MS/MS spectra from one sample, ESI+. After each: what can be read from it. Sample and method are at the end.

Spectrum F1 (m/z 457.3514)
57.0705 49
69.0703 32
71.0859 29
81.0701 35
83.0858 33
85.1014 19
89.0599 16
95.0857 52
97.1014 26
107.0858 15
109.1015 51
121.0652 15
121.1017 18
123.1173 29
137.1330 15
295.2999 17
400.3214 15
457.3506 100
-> Tentatively CCCCCCCCCCCCCCOCCOCCOCCOCCOCCO or a related isomer (C24H50O6, [M+Na]+). This ion alone may not settle the call. RT = 5.7 min.
Annotated peaks: m/z 457.3506 C24H50NaO6+ (precursor); m/z 295.2999 C20H39O+; m/z 137.1330 C10H17+; m/z 123.1173 C9H15+; m/z 121.1017 C9H13+; m/z 121.0652 C8H9O+; m/z 109.1015 C8H13+; m/z 107.0858 C8H11+; m/z 97.1014 C7H13+; m/z 95.0857 C7H11+; m/z 85.1014 C6H13+; m/z 83.0858 C6H11+; m/z 81.0701 C6H9+; m/z 71.0859 C5H11+; m/z 69.0703 C5H9+; m/z 57.0705 C4H9+

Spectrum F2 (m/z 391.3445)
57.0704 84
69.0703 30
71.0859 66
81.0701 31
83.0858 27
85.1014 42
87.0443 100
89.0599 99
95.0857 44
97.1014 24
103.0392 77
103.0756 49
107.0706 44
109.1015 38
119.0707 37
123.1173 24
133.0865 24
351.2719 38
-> Fragments with one fitting formula: 133.0865 C6H13O3+, 123.1173 C9H15+, 119.0707 C5H11O3+, 109.1015 C8H13+, 107.0706 C4H11O3+, 103.0392 C4H7O3+, 97.1014 C7H13+, 95.0857 C7H11+, 89.0599 C4H9O2+, 87.0443 C4H7O2+, 85.1014 C6H13+, 83.0858 C6H11+, 81.0701 C6H9+, 71.0859 C5H11+, 69.0703 C5H9+, 57.0704 C4H9+. Possible markers: 133.0865 (polyethylene glycol unit), 89.0599 (polyethylene glycol unit). RT = 5.7 min

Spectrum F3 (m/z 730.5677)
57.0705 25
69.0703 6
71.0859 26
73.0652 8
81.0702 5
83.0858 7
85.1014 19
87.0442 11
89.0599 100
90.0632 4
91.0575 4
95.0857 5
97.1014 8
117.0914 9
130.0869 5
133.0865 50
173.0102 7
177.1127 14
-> Tentative composition C37H80NO12+. RT = 5.8 min.
Annotated peaks: m/z 177.1127 C8H17O4+; m/z 133.0865 C6H13O3+; m/z 117.0914 C6H13O2+; m/z 97.1014 C7H13+; m/z 95.0857 C7H11+; m/z 89.0599 C4H9O2+; m/z 87.0442 C4H7O2+; m/z 85.1014 C6H13+; m/z 83.0858 C6H11+; m/z 81.0702 C6H9+; m/z 73.0652 C4H9O+; m/z 71.0859 C5H11+; m/z 69.0703 C5H9+; m/z 57.0705 C4H9+
Chance of each structure for C37H76O12 [M+NH4]+: CCCCCCCCCCCCCCCOCCOCCOCCOCCOCCOCCOCCOCCOCCOCCOCCO 0.50; none of these 0.50

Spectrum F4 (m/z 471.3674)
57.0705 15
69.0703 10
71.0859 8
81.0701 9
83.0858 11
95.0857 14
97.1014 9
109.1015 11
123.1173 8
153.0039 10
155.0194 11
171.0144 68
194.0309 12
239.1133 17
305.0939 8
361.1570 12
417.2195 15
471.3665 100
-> Tentative composition C25H52NaO6+. This ion alone may not settle the call. RT = 5.8 min

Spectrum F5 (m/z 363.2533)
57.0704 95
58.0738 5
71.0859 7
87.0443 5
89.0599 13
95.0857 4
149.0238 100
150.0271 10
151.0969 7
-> Tentatively Diheptyl phthalate, CCCCCCCOC(=O)c1ccccc1C(=O)OCCCCCCC or a related isomer (C22H34O4, [M+H]+). Likely class: Benzene and substituted derivatives. RT = 5.8 min.
Annotated peaks: m/z 151.0969 C6H15O4+; m/z 149.0238 C8H5O3+; m/z 95.0857 C7H11+; m/z 87.0443 C4H7O2+; m/z 71.0859 C5H11+; m/z 57.0704 C4H9+
Chance of each structure for C22H34O4 [M+H]+: Diisoheptyl phthalate, CC(C)CCCCOC(=O)c1ccccc1C(=O)OCCCCC(C)C 0.30; Diheptyl phthalate, CCCCCCCOC(=O)c1ccccc1C(=O)OCCCCCCC 0.13; bis(4,4-dimethylpentyl) benzene-1,2-dicarboxylate, CC(C)(C)CCCOC(=O)c1ccccc1C(=O)OCCCC(C)(C)C 0.08; bis(2-ethylpentyl) benzene-1,2-dicarboxylate, CCCC(CC)COC(=O)c1ccccc1C(=O)OCC(CC)CCC 0.05; bis(4-methylhexyl) benzene-1,2-dicarboxylate, CCC(C)CCCOC(=O)c1ccccc1C(=O)OCCCC(C)CC 0.05; none of these 0.39

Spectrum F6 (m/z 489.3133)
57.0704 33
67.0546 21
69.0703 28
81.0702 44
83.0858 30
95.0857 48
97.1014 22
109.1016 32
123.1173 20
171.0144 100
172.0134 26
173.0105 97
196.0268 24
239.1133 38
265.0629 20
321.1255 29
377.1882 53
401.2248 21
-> Fragments with one fitting formula: 123.1173 C9H15+, 109.1016 C8H13+, 97.1014 C7H13+, 95.0857 C7H11+, 83.0858 C6H11+, 81.0702 C6H9+, 69.0703 C5H9+, 67.0546 C5H7+, 57.0704 C4H9+. RT = 5.8 min

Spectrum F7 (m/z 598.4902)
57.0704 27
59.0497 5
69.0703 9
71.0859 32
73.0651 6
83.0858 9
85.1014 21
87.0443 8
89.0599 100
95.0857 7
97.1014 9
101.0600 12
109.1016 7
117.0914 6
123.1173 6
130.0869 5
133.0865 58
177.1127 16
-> Tentatively CCCCCCCCCCCCCCCOCCOCCOCCOCCOCCOCCOCCOCCO or a related isomer (C31H64O9, [M+NH4]+). Likely class: Organooxygen compounds. RT = 5.8 min.
Annotated peaks: m/z 123.1173 C9H15+; m/z 117.0914 C6H13O2+; m/z 109.1016 C8H13+; m/z 101.0600 C5H9O2+; m/z 97.1014 C7H13+; m/z 95.0857 C7H11+; m/z 87.0443 C4H7O2+; m/z 85.1014 C6H13+; m/z 83.0858 C6H11+; m/z 73.0651 C4H9O+; m/z 71.0859 C5H11+; m/z 69.0703 C5H9+; m/z 59.0497 C3H7O+; m/z 57.0704 C4H9+
Chance of each structure for C31H64O9 [M+NH4]+: CCCCCCCCCCCCCCCOCCOCCOCCOCCOCCOCCOCCOCCO 0.62; none of these 0.38

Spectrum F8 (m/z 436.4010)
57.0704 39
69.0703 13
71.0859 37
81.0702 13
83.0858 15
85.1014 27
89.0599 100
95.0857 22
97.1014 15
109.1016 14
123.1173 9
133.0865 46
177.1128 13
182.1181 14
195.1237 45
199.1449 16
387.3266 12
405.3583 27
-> Likely formula C24H50O5 ([M+NH4]+, ion C24H54NO5+). Likely class: Organooxygen compounds. RT = 5.8 min.
Annotated peaks: m/z 405.3583 C23H49O5+; m/z 195.1237 C8H19O5+; m/z 123.1173 C9H15+; m/z 109.1016 C8H13+; m/z 97.1014 C7H13+; m/z 95.0857 C7H11+; m/z 85.1014 C6H13+; m/z 83.0858 C6H11+; m/z 81.0702 C6H9+; m/z 71.0859 C5H11+; m/z 69.0703 C5H9+; m/z 57.0704 C4H9+
Chance of each structure for C24H50O5 [M+NH4]+: 2-[2-[2-(2-hexadecoxyethoxy)ethoxy]ethoxy]ethanol, CCCCCCCCCCCCCCCCOCCOCCOCCOCCO 0.49; none of these 0.51

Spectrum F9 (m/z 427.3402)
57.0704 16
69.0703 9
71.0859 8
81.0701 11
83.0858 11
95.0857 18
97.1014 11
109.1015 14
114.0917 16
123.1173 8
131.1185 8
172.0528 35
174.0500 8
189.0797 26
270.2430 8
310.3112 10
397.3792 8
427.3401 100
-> Tentative composition C23H48NaO5+. This ion alone may not settle the call. RT = 5.8 min

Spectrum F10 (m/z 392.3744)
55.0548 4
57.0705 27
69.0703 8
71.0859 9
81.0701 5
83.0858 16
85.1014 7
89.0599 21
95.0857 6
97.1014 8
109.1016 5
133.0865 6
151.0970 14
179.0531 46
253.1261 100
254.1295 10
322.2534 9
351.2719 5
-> Fragments with one fitting formula: 133.0865 C6H13O3+, 109.1016 C8H13+, 97.1014 C7H13+, 95.0857 C7H11+, 89.0599 C4H9O2+, 85.1014 C6H13+, 83.0858 C6H11+, 81.0701 C6H9+, 71.0859 C5H11+, 69.0703 C5H9+, 57.0705 C4H9+. Possible markers: 89.0599 (polyethylene glycol unit). RT = 5.8 min

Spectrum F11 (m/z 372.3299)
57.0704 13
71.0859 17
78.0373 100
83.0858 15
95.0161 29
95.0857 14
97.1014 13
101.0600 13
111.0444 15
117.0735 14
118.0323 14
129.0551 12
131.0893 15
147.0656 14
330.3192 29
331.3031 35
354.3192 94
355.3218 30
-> Ranked ion formulas (unconfirmed): C22H46NOS+ (score 0.23, explains 73%). Losses from the precursor: H2O to 354.3192, C2H2O to 330.3192. Fragments with one fitting formula: 129.0551 C6H9O3+, 97.1014 C7H13+, 95.0857 C7H11+, 83.0858 C6H11+, 71.0859 C5H11+, 57.0704 C4H9+. RT = 5.9 min

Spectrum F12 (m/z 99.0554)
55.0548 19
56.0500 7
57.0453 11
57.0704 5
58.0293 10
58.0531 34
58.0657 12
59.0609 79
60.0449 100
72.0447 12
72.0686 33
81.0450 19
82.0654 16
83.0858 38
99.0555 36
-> Likely formula C4H6N2O ([M+H]+, ion C4H7N2O+). RT = 5.9 min.
Annotated peaks: m/z 99.0555 C4H7N2O+ (precursor); m/z 81.0450 C4H5N2+; m/z 72.0447 C3H6NO+; m/z 60.0449 C2H6NO+; m/z 58.0293 C2H4NO+; m/z 57.0453 C2H5N2+; m/z 56.0500 C3H6N+

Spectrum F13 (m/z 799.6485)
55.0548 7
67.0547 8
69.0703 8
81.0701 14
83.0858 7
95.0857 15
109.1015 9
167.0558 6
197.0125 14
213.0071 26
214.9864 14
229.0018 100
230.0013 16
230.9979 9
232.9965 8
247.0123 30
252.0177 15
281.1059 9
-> Fragments with one fitting formula: 109.1015 C8H13+, 95.0857 C7H11+, 83.0858 C6H11+, 81.0701 C6H9+, 69.0703 C5H9+, 67.0547 C5H7+, 55.0548 C4H7+. RT = 5.9 min

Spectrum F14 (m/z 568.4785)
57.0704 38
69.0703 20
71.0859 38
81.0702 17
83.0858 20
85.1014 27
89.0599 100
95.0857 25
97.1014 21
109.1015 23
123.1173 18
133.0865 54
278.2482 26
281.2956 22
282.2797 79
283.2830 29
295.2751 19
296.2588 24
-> Tentative composition C30H66NO8+. RT = 5.9 min.
Annotated peaks: m/z 296.2588 C18H34NO2+; m/z 282.2797 C18H36NO+; m/z 278.2482 C18H32NO+; m/z 123.1173 C9H15+; m/z 109.1015 C8H13+; m/z 97.1014 C7H13+; m/z 95.0857 C7H11+; m/z 85.1014 C6H13+; m/z 83.0858 C6H11+; m/z 81.0702 C6H9+; m/z 71.0859 C5H11+; m/z 69.0703 C5H9+; m/z 57.0704 C4H9+

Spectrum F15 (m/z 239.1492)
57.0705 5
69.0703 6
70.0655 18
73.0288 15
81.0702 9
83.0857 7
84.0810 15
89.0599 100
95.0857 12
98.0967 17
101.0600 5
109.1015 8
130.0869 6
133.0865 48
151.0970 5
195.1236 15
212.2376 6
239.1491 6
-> Fragments with one fitting formula: 133.0865 C6H13O3+, 130.0869 C6H12NO2+, 98.0967 C6H12N+, 89.0599 C4H9O2+, 84.0810 C5H10N+, 70.0655 C4H8N+. Possible markers: 133.0865 (polyethylene glycol unit), 89.0599 (polyethylene glycol unit), 70.0655 (proline immonium). RT = 5.9 min

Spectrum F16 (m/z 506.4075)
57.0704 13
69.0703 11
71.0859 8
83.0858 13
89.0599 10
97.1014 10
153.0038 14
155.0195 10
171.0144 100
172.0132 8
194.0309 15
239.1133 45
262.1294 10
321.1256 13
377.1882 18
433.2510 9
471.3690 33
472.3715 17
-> Losses from the precursor: H2O + NH3 to 471.3690. Fragments with one fitting formula: 97.1014 C7H13+, 89.0599 C4H9O2+, 83.0858 C6H11+, 71.0859 C5H11+, 69.0703 C5H9+, 57.0704 C4H9+. RT = 6.0 min

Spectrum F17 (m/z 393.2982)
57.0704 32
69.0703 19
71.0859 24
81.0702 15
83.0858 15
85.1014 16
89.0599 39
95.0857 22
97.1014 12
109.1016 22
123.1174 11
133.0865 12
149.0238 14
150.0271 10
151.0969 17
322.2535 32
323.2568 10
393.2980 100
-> Fragments with one fitting formula: 133.0865 C6H13O3+, 123.1174 C9H15+, 109.1016 C8H13+, 97.1014 C7H13+, 95.0857 C7H11+, 89.0599 C4H9O2+, 85.1014 C6H13+, 83.0858 C6H11+, 81.0702 C6H9+, 71.0859 C5H11+, 69.0703 C5H9+, 57.0704 C4H9+. Possible markers: 133.0865 (polyethylene glycol unit), 89.0599 (polyethylene glycol unit). RT = 6.0 min

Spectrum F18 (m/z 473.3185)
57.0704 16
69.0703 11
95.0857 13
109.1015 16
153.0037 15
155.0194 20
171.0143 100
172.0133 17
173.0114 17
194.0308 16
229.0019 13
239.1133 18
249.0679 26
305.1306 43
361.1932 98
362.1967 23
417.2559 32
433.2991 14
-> Likely formula C29H45O3P ([M+H]+, ion C29H46O3P+). Likely class: Benzene and substituted derivatives. A better scan would help confirm this. RT = 6.0 min.
Annotated peaks: m/z 417.2559 C25H38O3P+; m/z 361.1932 C21H30O3P+; m/z 305.1306 C17H22O3P+; m/z 249.0679 C13H14O3P+; m/z 109.1015 C8H13+; m/z 95.0857 C7H11+; m/z 69.0703 C5H9+; m/z 57.0704 C4H9+
Chance of each structure for C29H45O3P [M+H]+: CC(C)(C)c1ccc(OP(C)(=O)Oc2ccc(C(C)(C)C)cc2C(C)(C)C)c(C(C)(C)C)c1 0.22; bis(2,4-ditert-butylphenyl) methyl phosphite, COP(Oc1ccc(C(C)(C)C)cc1C(C)(C)C)Oc1ccc(C(C)(C)C)cc1C(C)(C)C 0.12; Cc1cc(C(C)(C)C)c(OP(O)Oc2ccc(C(C)(C)C)cc2C(C)(C)C)c(C(C)(C)C)c1 0.10; none of these 0.56

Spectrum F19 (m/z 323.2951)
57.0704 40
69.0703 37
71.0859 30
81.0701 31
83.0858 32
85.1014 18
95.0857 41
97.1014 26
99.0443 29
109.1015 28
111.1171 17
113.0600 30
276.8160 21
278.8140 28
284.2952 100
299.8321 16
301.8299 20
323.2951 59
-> Ion formula C21H39O2+; adduct and structure open. RT = 6.0 min.
Annotated peaks: m/z 323.2951 C21H39O2+ (precursor); m/z 113.0600 C6H9O2+; m/z 111.1171 C8H15+; m/z 109.1015 C8H13+; m/z 99.0443 C5H7O2+; m/z 97.1014 C7H13+; m/z 95.0857 C7H11+; m/z 85.1014 C6H13+; m/z 83.0858 C6H11+; m/z 81.0701 C6H9+; m/z 71.0859 C5H11+; m/z 69.0703 C5H9+; m/z 57.0704 C4H9+

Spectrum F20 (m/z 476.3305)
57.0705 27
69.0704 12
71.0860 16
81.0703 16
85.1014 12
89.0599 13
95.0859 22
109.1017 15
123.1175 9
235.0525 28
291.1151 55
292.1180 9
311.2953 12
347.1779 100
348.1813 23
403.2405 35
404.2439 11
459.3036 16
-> Tentative composition C28H47NO3P+. RT = 6.0 min.
Annotated peaks: m/z 459.3036 C28H44O3P+; m/z 403.2405 C24H36O3P+; m/z 347.1779 C20H28O3P+; m/z 291.1151 C16H20O3P+; m/z 235.0525 C12H12O3P+; m/z 123.1175 C9H15+; m/z 109.1017 C8H13+; m/z 95.0859 C7H11+; m/z 85.1014 C6H13+; m/z 81.0703 C6H9+; m/z 71.0860 C5H11+; m/z 69.0704 C5H9+; m/z 57.0705 C4H9+

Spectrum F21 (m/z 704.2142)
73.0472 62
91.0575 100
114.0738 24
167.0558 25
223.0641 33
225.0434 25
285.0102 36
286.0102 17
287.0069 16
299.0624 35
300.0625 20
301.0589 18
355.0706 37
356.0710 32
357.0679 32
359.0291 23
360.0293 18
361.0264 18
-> Likely siloxane background ion. RT = 6.0 min

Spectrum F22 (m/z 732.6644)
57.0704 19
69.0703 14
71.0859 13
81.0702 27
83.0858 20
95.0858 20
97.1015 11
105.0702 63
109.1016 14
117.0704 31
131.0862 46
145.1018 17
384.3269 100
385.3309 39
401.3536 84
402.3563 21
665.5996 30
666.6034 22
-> Fragments with one fitting formula: 145.1018 C11H13+, 131.0862 C10H11+, 117.0704 C9H9+, 109.1016 C8H13+, 105.0702 C8H9+, 97.1015 C7H13+, 95.0858 C7H11+, 83.0858 C6H11+, 81.0702 C6H9+, 71.0859 C5H11+, 69.0703 C5H9+, 57.0704 C4H9+. RT = 6.0 min

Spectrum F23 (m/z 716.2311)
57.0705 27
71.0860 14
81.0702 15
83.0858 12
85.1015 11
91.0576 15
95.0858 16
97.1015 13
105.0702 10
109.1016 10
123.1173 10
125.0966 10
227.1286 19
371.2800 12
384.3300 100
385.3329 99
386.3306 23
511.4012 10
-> Ranked ion formulas (unconfirmed): C24H46NO21S+ (score 0.50, explains 91%); C23H47N3O18PS+ (score 0.50, explains 96%). Fragments with one fitting formula: 125.0966 C8H13O+, 123.1173 C9H15+, 109.1016 C8H13+, 105.0702 C8H9+, 97.1015 C7H13+, 95.0858 C7H11+, 85.1015 C6H13+, 83.0858 C6H11+, 81.0702 C6H9+, 71.0860 C5H11+, 57.0705 C4H9+. RT = 6.0 min

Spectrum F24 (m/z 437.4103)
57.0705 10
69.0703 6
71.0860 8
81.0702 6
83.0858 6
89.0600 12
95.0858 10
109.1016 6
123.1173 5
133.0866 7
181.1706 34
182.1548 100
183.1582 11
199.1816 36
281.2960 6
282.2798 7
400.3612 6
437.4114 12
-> Ranked ion formulas (unconfirmed): C27H53N2O2+ (score 0.44, explains 87%). Fragments with one fitting formula: 133.0866 C6H13O3+, 109.1016 C8H13+, 95.0858 C7H11+, 89.0600 C4H9O2+, 83.0858 C6H11+, 81.0702 C6H9+, 71.0860 C5H11+, 69.0703 C5H9+, 57.0705 C4H9+. RT = 6.0 min

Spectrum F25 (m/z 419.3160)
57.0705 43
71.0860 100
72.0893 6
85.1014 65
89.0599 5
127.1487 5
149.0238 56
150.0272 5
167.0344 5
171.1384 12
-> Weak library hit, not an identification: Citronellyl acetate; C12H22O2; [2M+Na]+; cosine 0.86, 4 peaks. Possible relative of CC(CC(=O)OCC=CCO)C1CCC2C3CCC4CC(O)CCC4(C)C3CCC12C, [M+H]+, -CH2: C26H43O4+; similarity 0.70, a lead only. Ranked ion formulas (unconfirmed): C26H43O4+ (score 0.74, explains 84%). If C26H43O4+: fragment formulas: 171.1384 C10H19O2+, 167.0344 C8H7O4+, 149.0238 C8H5O3+, 127.1487 C9H19+, 85.1014 C6H13+, 71.0860 C5H11+, 57.0705 C4H9+. RT = 6.1 min

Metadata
Mass spectrometer: Q-Exactive
Run type: blank
Dataset: assorted dataset
